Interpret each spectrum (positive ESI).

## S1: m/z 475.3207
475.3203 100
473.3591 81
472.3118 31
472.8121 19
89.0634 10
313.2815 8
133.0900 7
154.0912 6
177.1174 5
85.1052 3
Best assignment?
Best ion formula, uncertain: C27H43N2O5+. The call may need more than this one scan. Retention time: 7.2 min.

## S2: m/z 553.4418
133.0891 100
89.0623 74
551.3666 64
177.1163 39
184.0770 15 C12H10NO+
85.1039 14
221.1435 8
550.4051 8
333.1917 8
134.0907 7
Best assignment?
Best ion formula, uncertain: C28H61N2O8+. This ion alone may not settle the call. Estimated probability 0.63. Retention time: 7.3 min.

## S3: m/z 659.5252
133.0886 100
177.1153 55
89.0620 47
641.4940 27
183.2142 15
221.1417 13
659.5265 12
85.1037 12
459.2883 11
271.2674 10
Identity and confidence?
Best ion formula, uncertain: C39H72NaO6+. The call may need more than this one scan. Much of the strong signal is not assigned to this ion. Retention time: 7.4 min.

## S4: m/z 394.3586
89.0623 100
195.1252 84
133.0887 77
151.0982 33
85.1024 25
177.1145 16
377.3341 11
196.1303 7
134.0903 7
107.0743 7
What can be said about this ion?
Best ion formula, uncertain: C21H48NO5+. A better scan would help confirm this. Retention time: 7.7 min.

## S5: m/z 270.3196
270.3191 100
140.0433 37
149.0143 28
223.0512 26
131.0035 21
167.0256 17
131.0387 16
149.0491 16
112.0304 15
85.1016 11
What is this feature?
Best ion formula, uncertain: C18H40N+. A better scan would help confirm this. Much of the strong signal is not assigned to this ion. Retention time: 7.8 min.

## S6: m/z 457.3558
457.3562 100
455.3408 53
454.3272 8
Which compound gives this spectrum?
Best ion formula, uncertain: C24H50NaO6+. This ion alone may not settle the call. Retention time: 7.8 min.

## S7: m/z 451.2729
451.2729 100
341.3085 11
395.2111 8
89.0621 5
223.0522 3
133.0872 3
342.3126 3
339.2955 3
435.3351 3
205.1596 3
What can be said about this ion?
Best ion formula, uncertain: C23H40NaO7+. This ion alone may not settle the call. Retention time: 7.9 min.

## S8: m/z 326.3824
326.3835 100 precursor
186.2241 20 C12H28N+
184.2099 2
187.2275 2
What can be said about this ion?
[M]+ of C22H48N; a weak lead is Didecyl-dimethylammonium, CCCCCCCCCC[N+](C)(C)CCCCCCCCCC or something close to it. A better scan would help confirm this. Estimated probability 0.62. Retention time: 7.9 min.
Structure candidates for C22H48N [M]+, most likely first: Didecyl-dimethylammonium, CCCCCCCCCC[N+](C)(C)CCCCCCCCCC 0.62 | none of these 0.38

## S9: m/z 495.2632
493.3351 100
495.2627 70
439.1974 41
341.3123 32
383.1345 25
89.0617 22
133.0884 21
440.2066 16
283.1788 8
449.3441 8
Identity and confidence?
Best ion formula, uncertain: C30H40O4P+. A better scan would help confirm this. Much of the strong signal is not assigned to this ion. Retention time: 8.0 min.

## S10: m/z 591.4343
411.3680 100 C29H47O+
412.3712 32
589.4377 16
413.3752 5
588.4221 4
429.3773 4
Annotation?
C35H59O7+; most likely C35H58O7 as [M+H]+. No structure assigned. A better scan would help confirm this. Estimated probability 0.73. Retention time: 8.0 min.
Structure candidates for C35H58O7 [M+H]+, most likely first: CCC(CCC(C)C1CCC2C3C(=O)C=C4CC(OC5OC(CO)C(O)C(O)C5O)CCC4(C)C3CCC12C)C(C)C 0.34 | none of these 0.66

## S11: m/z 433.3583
341.3098 100 C21H41O3+ loss of C3H8O3
109.1027 19 C8H13+
342.3130 19
95.0875 18 C7H11+
123.1186 8 C9H15+
81.0723 8
137.1346 7 C10H17+
249.2614 6
97.1028 6 C7H13+
111.1189 5 C8H15+
Which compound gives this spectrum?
Best ion formula, uncertain: C24H49O6+. A better scan would help confirm this. Estimated probability 0.70. Retention time: 8.1 min.
Structure candidates for C24H48O6 [M+H]+, most likely first: 3-(2,3-Dihydroxypropoxy)-2-hydroxypropyl stearate, CCCCCCCCCCCCCCCCCC(=O)OCC(O)COCC(O)CO 0.35 | [2-(2,3-dihydroxypropoxy)-3-hydroxypropyl] octadecanoate, CCCCCCCCCCCCCCCCCC(=O)OCC(CO)OCC(O)CO 0.06 | none of these 0.59

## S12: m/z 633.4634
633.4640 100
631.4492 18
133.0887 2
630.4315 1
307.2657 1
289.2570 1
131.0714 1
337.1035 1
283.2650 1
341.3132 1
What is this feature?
Best ion formula, uncertain: C32H66NaO10+. This ion alone may not settle the call. Retention time: 8.1 min.

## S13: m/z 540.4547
133.0862 100
89.0617 64
177.1150 54
355.3276 42
537.3184 39
327.2065 38 C14H31O8+
115.0780 35
85.1029 27 C6H13+
93.0706 26 C7H9+
137.1352 24
Which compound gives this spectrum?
[M+NH4]+ of C28H58O8; a weak lead is CCCCCCCCCCCCCCOCCOCCOCCOCCOCCOCCOCCO or something close to it. Likely class: Organooxygen compounds. A better scan would help confirm this. Estimated probability 0.51. Retention time: 8.1 min.
Structure candidates for C28H58O8 [M+NH4]+, most likely first: CCCCCCCCCCCCCCOCCOCCOCCOCCOCCOCCOCCO 0.51 | none of these 0.49

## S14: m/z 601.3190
601.3185 100 precursor
315.1010 41
259.0370 17
545.2552 16 C24H43NaO10P+ loss of C4H8
527.2446 16 C24H41NaO9P+ loss of C4H10O
179.0702 14
499.2499 12
471.1808 10 C20H33NaO9P+
316.1046 5
501.2637 5
Identity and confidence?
C28H51NaO10P+; most likely C28H51O10P as [M+Na]+. No structure assigned. A better scan would help confirm this. Estimated probability 0.72. Retention time: 8.2 min.

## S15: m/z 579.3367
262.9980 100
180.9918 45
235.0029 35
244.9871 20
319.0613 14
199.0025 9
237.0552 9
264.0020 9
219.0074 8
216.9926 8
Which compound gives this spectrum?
Best ion formula, uncertain: C28H52O10P+. A better scan would help confirm this. Retention time: 8.2 min.

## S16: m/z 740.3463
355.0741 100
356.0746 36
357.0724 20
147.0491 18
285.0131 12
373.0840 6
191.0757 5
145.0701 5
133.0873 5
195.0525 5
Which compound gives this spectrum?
Likely siloxane background ion. A better scan would help confirm this. Estimated probability 0.93. Retention time: 8.4 min.

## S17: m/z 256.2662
256.2675 100 precursor
238.2546 21 C16H32N+ loss of H2O
84.0830 19 C5H10N+
83.0880 9
70.0677 8
98.1003 8
97.1026 8 C7H13+
95.0819 5
225.2386 5
What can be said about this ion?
C16H34NO+; most likely C16H33NO as [M+H]+. No structure assigned. A better scan would help confirm this. Estimated probability 0.71. Retention time: 8.7 min.

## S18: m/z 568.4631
368.3566 100 C23H46NO2+
568.4627 34 precursor
369.3591 27
311.2965 21 C20H39O2+
123.1176 19 C9H15+
394.3734 7 C25H48NO2+
312.3040 7
282.2800 6 C18H36NO+
300.2942 6 C18H38NO2+
102.0917 5 C5H12NO+
What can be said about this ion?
C33H62NO6+; most likely C33H61NO6 as [M+H]+. No structure assigned. Estimated probability 0.87. Retention time: 8.7 min.
Structure candidates for C33H61NO6 [M+H]+, most likely first: CCCCCCCCCCCCCCCCCC(=O)OCCN1C(C)(C)CC(OC(=O)CCC(=O)O)CC1(C)C (in silico) 0.22 | none of these 0.78

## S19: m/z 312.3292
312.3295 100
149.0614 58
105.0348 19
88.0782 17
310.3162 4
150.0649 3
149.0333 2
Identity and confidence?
Best ion formula, uncertain: C20H42NO+. A better scan would help confirm this. Retention time: 8.9 min.

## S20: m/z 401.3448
401.3446 100 precursor
399.3126 24
95.0874 21 C7H11+
383.3328 16 C27H43O+ loss of H2O
175.1156 16
123.1187 11 C9H15+
173.1334 11 C13H17+
159.1207 10
365.3230 10 C27H41+ loss of 2 H2O
145.1005 9 C11H13+
What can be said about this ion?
C27H45O2+; most likely C27H44O2 as [M+H]+. No structure assigned. A better scan would help confirm this. Estimated probability 0.72. Retention time: 9.0 min.
Structure candidates for C27H44O2 [M+H]+, most likely first: 7-Oxocholesterol, CC(C)CCCC(C)C1CCC2C3C(=O)C=C4CC(O)CCC4(C)C3CCC12C 0.34 | 5.alpha.Cholest-7-ene-3.beta.ol-6-one, CC(C)CCCC(C)C1CCC2C3=CC(=O)C4CC(O)CCC4(C)C3CCC21C 0.07 | C=C1CCC(O)CC1=CC=C1CC(O)CC2(C)C1CCC2C(C)CCCC(C)C 0.06 | CC(C)CCCC(C)C1CCC2C3=C(C(=O)CC21C)C1(C)CCC(O)CC1CC3 0.05 | Colestolone, CC(C)CCCC(C)C1CC(=O)C2=C3CCC4CC(O)CCC4(C)C3CCC21C 0.04 | none of these 0.44

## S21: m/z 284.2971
284.2975 100 precursor
266.2866 12 C18H36N+ loss of H2O
84.0826 10 C5H10N+
83.0882 6
228.8967 5
267.2886 3
70.0674 3 C4H8N+
98.0979 2 C6H12N+
145.0152 2
116.9699 2
Which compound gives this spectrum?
Best ion formula, uncertain: C18H38NO+. A better scan would help confirm this. Estimated probability 0.87. Retention time: 9.3 min.

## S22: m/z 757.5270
757.5274 100 precursor
117.0920 5 C6H13O2+
447.2960 5
389.2544 4
184.0737 4
505.3382 3
186.1268 3
563.3793 3
175.1341 3 C9H19O3+
233.1775 2
Annotation?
Best ion formula, uncertain: C42H75N2NaO6P+. This ion alone may not settle the call. Estimated probability 0.86. Retention time: 9.4 min.

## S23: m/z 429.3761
429.3758 100 precursor
411.3654 21 C29H47O+ loss of H2O
175.1125 14 C12H15O+
95.0869 11 C7H11+
393.3548 9 C29H45+ loss of 2 H2O
159.1174 9 C12H15+
412.3685 7
157.1023 6 C12H13+
81.0715 6 C6H9+
147.1179 6 C11H15+
Best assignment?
[M+H]+ of C29H48O2; a weak lead is CCC(CCC(C)C1CCC2C3C(=O)C=C4CC(O)CCC4(C)C3CCC12C)C(C)C or something close to it. Likely class: Steroids and steroid derivatives. Estimated probability 0.51. Retention time: 9.4 min.
Structure candidates for C29H48O2 [M+H]+, most likely first: CCC(CCC(C)C1CCC2C3C(=O)C=C4CC(O)CCC4(C)C3CCC12C)C(C)C 0.35 | CCC(CCC(C)C1CCC2C3C(C=O)=C4CC(O)CCC4(C)C3CCC12C)C(C)C 0.07 | Stigmastane-3,6-dione, CCC(CCC(C)C1CCC2C3CC(=O)C4CC(=O)CCC4(C)C3CCC12C)C(C)C 0.05 | none of these 0.53

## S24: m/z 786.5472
786.5478 100 precursor
184.0753 6
505.3417 5
563.3779 4
117.0920 4 C6H13O2+
447.2950 4
621.4211 4
175.1345 4 C9H19O3+
186.1254 4 C11H17NNa+
233.1760 3 C12H25O4+
Best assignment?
Best ion formula, uncertain: C44H78NNaO7P+. This ion alone may not settle the call. Estimated probability 0.72. Retention time: 9.6 min.

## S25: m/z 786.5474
786.5477 100 precursor
447.2950 5
563.3802 5
505.3362 5
117.0922 4 C6H13O2+
389.2533 4
621.4211 4
175.1349 3 C9H19O3+
186.1255 3 C11H17NNa+
679.4658 3
Best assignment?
Likely the lipid PC O-36:6 (C44H78NO7P, [M+Na]+). This ion alone may not settle the call. Estimated probability 0.71. Retention time: 9.6 min.

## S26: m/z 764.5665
117.0921 100 C6H13O2+
108.0872 95
175.1340 87 C9H19O3+
157.1241 63 C9H17O2+
184.0745 48 C5H15NO4P+
115.0763 46 C6H11O2+
87.0453 45 C4H7O2+
99.0823 44 C6H11O+
233.1777 41 C12H25O4+
137.1078 27
What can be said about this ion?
Tentatively the lipid PC O-36:6 (C44H78NO7P, [M+H]+). A better scan would help confirm this. Estimated probability 0.61. Retention time: 9.6 min.

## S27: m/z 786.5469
786.5471 100 precursor
447.2950 5
505.3387 4
621.4212 4
563.3799 4
117.0922 4 C6H13O2+
389.2537 4
737.5093 3
679.4630 3
186.1255 3 C11H17NNa+
What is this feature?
Tentatively the lipid PC O-36:6 (C44H78NO7P, [M+Na]+). This ion alone may not settle the call. Estimated probability 0.68. Retention time: 9.7 min.

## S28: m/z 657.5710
339.2918 100 C21H39O3+
603.5386 36 C39H71O4+ loss of 3 H2O
340.2948 23
604.5424 15
265.2543 10 C18H33O+
247.2428 3
341.2974 3
357.3010 3
What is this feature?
Best ion formula, uncertain: C39H77O7+. Retention time: 9.7 min.

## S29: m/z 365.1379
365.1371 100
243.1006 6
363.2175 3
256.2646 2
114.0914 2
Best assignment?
Best ion formula, uncertain: C20H22NaO5+. A better scan would help confirm this. Retention time: 9.8 min.

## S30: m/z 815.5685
815.5674 100 precursor
389.2530 5
447.2974 5
621.4197 5
563.3792 5
679.4653 4
505.3379 4
117.0912 4 C6H13O2+
175.1331 3 C9H19O3+
186.1253 3
What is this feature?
Best ion formula, uncertain: C46H81NaO8P+. This ion alone may not settle the call. Estimated probability 0.54. Retention time: 9.8 min.

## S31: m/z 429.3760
165.0922 100 C10H13O2+
163.1128 21 C11H15O+
429.3740 20 precursor
191.1068 19 C12H15O2+
219.1390 15 C14H19O2+
149.0959 15 C10H13O+
166.0959 13
205.1247 12 C13H17O2+
177.0935 11 C11H13O2+
233.1544 8 C15H21O2+
What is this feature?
Best ion formula, uncertain: C29H49O2+. A better scan would help confirm this. Estimated probability 0.83. Retention time: 10.2 min.
Structure candidates for C29H48O2 [M+H]+, most likely first: Cc1c(C)c2c(c(C)c1O)CCC(C)(C=CCC(C)CCCC(C)CCCC(C)C)O2 0.14 | Cc1c(C)c2c(c(C)c1O)CCC(C)(CCCC(C)CCCC(C)CCC1CC1C)O2 0.04 | C=C(C)C(CCC(C)CCCC(C)C)CCC1(C)CCc2c(C)c(O)c(C)c(C)c2O1 0.03 | none of these 0.79

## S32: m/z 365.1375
365.1386 100 precursor
243.0981 11 C13H16NaO3+
159.0143 3
363.2109 3
What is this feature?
Best ion formula, uncertain: C20H22NaO5+. A better scan would help confirm this. Estimated probability 0.79. Retention time: 10.3 min.

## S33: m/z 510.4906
264.2712 100 C18H34N+
265.2720 21
236.2393 19 C16H30N+
282.2817 17 C18H36NO+
252.2717 14 C17H34N+
283.2834 8
508.5889 6
254.2498 5 C16H32NO+
224.2379 5 C15H30N+
415.7995 4
Which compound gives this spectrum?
Tentatively the lipid Cer 32:1;O2 (C32H63NO3, [M+H]+). Estimated probability 0.58. Retention time: 10.3 min.

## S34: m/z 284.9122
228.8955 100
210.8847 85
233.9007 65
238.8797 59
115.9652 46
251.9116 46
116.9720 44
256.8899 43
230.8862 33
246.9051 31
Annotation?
Likely inorganic or metal-containing ion. Estimated probability 0.80. Retention time: 10.4 min.

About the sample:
Organism: Homo sapiens
MS platform: maXis
Study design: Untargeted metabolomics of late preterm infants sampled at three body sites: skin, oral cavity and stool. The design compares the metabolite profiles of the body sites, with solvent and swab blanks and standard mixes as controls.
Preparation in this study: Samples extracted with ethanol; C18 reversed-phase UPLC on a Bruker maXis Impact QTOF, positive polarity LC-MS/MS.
Material: feces
Clinical group: healthy late preterm infant
Method: C18 RP-UPLC maXis Impact positive mode
